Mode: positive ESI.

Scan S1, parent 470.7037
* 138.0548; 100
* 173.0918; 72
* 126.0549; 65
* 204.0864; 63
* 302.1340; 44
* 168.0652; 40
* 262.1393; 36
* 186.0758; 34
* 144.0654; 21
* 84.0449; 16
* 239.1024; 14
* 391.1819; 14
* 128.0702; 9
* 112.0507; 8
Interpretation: Small ions: 144.0654 C6H10NO3+, 112.0507 C4H6N3O+, 84.0449 C4H6NO+. Often a marker: 84.0449 (glutamate or glutamine fragment); isomers are possible. RT = 5.5 min

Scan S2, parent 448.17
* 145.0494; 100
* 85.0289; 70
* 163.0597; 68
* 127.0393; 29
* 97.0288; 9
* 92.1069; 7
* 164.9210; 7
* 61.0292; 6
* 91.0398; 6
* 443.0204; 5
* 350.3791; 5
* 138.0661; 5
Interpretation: Small ions: 127.0393 C6H7O3+, 97.0288 C5H5O2+, 85.0289 C4H5O2+. RT = 3.6 min

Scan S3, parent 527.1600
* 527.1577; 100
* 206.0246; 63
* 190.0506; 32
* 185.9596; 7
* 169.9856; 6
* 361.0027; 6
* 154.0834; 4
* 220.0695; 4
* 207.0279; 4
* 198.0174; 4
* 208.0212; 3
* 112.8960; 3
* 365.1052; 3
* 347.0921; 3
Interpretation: Not annotated. RT = 2.8 min

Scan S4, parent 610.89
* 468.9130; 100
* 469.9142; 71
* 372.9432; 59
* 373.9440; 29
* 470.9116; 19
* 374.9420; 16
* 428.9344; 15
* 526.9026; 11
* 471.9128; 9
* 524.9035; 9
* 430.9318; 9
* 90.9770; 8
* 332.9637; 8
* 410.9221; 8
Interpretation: Reads as inorganic or metal-containing ion. Estimated probability 0.80. RT = 2.5 min

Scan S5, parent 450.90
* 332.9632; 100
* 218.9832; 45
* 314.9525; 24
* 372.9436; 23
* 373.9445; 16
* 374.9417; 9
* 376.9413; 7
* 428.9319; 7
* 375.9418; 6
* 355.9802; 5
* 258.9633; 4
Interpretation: Reads as inorganic or metal-containing ion. Estimated probability 0.80. RT = 2.5 min

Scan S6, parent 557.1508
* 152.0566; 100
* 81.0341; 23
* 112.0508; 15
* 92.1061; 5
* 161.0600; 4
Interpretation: Small ions: 112.0508 C4H6N3O+, 81.0341 C5H5O+. RT = 5.4 min

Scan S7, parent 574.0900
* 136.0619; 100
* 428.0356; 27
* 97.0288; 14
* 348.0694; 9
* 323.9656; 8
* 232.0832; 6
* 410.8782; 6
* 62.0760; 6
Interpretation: Small ions: 136.0619 C5H6N5+, 97.0288 C5H5O2+. Often a marker: 136.0619 (protonated adenine); isomers are possible. RT = 4.3 min

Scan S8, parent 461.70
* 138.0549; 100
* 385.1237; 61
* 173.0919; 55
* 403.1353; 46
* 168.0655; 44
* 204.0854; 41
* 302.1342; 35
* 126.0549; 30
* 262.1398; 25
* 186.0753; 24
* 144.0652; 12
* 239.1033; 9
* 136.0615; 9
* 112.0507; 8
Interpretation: Small ions: 173.0919 C7H13N2O3+, 112.0507 C4H6N3O+. RT = 5.3 min

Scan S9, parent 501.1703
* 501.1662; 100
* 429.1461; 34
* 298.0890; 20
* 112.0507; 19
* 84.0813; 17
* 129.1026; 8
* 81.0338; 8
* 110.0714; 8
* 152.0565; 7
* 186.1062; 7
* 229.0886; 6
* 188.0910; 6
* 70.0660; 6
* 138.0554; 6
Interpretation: Small ions: 129.1026 C6H13N2O+, 112.0507 C4H6N3O+, 84.0813 C5H10N+. Often a marker: 84.0813 (lysine or pipecolate immonium); isomers are possible. RT = 5.5 min

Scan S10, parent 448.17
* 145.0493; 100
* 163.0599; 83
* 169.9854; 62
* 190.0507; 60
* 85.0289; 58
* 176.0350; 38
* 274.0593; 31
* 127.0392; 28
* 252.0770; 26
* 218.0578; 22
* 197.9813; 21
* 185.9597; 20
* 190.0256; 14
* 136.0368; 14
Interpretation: Small ions: 127.0392 C6H7O3+, 85.0289 C4H5O2+. RT = 3.1 min

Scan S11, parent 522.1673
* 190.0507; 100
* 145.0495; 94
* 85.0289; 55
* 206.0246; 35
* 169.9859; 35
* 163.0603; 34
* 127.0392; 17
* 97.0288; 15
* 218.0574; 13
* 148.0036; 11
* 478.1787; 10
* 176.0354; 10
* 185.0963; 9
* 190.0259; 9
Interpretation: Small ions: 127.0392 C6H7O3+, 97.0288 C5H5O2+, 85.0289 C4H5O2+. RT = 3.2 min

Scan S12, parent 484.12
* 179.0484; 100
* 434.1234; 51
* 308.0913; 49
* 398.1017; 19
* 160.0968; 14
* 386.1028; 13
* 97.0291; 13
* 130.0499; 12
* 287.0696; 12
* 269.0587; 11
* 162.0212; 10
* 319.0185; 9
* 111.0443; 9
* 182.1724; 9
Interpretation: Small ions: 130.0499 C5H8NO3+, 111.0443 C6H7O2+, 97.0291 C5H5O2+. RT = 4.2 min

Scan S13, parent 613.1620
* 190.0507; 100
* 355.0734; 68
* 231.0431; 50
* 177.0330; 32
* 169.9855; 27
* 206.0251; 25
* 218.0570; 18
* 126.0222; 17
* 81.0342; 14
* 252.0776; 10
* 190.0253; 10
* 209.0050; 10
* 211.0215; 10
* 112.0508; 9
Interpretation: Small ions: 112.0508 C4H6N3O+, 81.0342 C5H5O+. RT = 3.1 min

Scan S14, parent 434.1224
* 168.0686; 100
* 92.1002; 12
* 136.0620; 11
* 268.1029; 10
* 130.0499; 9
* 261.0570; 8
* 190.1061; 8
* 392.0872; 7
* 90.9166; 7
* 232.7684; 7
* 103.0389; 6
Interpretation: Small ions: 136.0620 C5H6N5+, 130.0499 C5H8NO3+, 103.0389 C4H7O3+. RT = 4.2 min

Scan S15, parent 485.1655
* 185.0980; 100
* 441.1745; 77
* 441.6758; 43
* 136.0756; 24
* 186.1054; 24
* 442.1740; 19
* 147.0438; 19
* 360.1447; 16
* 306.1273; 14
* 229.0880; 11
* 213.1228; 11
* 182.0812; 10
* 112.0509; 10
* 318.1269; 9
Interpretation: Small ions: 112.0509 C4H6N3O+. RT = 5.7 min

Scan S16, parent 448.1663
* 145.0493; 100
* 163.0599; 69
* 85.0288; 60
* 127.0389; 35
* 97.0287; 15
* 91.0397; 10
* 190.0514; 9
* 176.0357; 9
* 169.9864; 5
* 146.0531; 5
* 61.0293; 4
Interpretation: Small ions: 97.0287 C5H5O2+, 91.0397 C3H7O3+, 85.0288 C4H5O2+. RT = 3.3 min

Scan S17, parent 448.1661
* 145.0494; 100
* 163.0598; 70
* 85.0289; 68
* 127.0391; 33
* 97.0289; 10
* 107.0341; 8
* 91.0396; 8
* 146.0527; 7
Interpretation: Small ions: 127.0391 C6H7O3+, 97.0289 C5H5O2+, 85.0289 C4H5O2+. RT = 3.5 min

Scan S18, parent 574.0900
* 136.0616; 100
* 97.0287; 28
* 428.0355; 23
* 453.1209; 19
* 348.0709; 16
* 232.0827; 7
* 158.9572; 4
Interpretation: Small ions: 97.0287 C5H5O2+. RT = 3.4 min

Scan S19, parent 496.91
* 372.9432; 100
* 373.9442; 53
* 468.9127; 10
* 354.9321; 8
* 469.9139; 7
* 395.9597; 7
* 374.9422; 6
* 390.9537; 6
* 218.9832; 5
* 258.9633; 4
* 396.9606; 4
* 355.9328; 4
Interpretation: Reads as inorganic or metal-containing ion. Estimated probability 0.80. RT = 2.5 min

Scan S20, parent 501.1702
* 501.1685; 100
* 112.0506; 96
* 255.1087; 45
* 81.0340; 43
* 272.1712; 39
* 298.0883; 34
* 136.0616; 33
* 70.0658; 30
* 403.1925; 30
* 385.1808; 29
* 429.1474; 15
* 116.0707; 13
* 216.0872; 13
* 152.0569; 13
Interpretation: Small ions: 112.0506 C4H6N3O+, 81.0340 C5H5O+, 70.0658 C4H8N+. Often a marker: 70.0658 (proline immonium); isomers are possible. RT = 5.7 min

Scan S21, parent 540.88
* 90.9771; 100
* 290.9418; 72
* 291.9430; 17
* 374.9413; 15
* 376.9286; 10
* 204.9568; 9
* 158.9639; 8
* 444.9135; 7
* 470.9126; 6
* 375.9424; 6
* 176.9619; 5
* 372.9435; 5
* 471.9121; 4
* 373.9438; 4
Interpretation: Reads as inorganic or metal-containing ion. Estimated probability 0.65. RT = 2.6 min

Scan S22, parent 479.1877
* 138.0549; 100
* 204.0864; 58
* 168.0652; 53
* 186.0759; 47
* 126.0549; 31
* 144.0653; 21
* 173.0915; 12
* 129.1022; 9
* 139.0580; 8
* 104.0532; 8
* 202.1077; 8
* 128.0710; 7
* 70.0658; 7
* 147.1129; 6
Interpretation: Small ions: 144.0653 C6H10NO3+, 128.0710 C6H10NO2+, 70.0658 C4H8N+. RT = 5.7 min

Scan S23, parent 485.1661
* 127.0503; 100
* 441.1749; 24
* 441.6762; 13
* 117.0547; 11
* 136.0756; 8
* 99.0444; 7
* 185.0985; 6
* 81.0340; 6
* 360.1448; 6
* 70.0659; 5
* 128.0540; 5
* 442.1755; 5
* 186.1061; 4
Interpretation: Small ions: 127.0503 C5H7N2O2+, 117.0547 C5H9O3+, 99.0444 C5H7O2+. RT = 5.9 min

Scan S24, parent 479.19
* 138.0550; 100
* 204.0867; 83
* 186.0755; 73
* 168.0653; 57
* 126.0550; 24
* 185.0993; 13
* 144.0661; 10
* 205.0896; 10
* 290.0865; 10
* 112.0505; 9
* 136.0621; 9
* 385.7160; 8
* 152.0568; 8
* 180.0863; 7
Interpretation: Small ions: 144.0661 C6H10NO3+, 126.0550 C6H8NO2+, 112.0505 C4H6N3O+. RT = 5.3 min

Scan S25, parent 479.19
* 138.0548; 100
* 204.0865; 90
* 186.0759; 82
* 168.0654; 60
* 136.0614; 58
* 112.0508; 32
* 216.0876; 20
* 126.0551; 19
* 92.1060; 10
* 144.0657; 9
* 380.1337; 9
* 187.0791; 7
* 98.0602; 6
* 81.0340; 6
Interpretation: Small ions: 144.0657 C6H10NO3+, 126.0551 C6H8NO2+, 112.0508 C4H6N3O+. RT = 5.5 min

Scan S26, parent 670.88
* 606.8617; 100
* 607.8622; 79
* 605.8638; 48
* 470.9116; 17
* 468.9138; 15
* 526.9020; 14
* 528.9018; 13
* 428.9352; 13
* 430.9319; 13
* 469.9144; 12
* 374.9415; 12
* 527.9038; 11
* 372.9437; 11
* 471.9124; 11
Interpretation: Reads as inorganic or metal-containing ion. Estimated probability 0.80. RT = 2.4 min

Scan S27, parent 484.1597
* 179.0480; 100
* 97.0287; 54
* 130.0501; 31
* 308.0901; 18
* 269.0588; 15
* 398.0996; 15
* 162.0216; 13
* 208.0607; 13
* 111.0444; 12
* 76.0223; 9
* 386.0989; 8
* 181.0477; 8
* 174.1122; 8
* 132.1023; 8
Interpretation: Small ions: 130.0501 C5H8NO3+, 111.0444 C6H7O2+, 97.0287 C5H5O2+. RT = 4.1 min

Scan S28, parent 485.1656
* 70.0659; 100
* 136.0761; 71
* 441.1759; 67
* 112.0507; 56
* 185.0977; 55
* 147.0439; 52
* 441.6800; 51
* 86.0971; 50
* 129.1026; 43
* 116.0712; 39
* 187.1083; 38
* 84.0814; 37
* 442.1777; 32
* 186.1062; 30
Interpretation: Small ions: 136.0761 C8H10NO+, 112.0507 C4H6N3O+, 70.0659 C4H8N+. Often a marker: 136.0761 (tyrosine immonium), 70.0659 (proline immonium); isomers are possible. RT = 6.1 min

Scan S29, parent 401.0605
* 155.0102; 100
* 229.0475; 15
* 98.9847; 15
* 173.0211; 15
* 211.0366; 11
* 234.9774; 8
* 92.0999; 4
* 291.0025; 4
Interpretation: Unknown. RT = 3.6 min

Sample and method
Sample origin: Theonella swinhoei
Mass spectrometer: Q Exactive
Preparation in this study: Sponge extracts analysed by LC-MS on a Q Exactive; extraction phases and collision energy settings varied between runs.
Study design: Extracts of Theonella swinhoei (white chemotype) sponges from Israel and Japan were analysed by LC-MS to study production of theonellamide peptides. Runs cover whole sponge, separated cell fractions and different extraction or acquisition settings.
Material: sponge tissue
Study: Theonella swinhoei (white chemotype)
MassIVE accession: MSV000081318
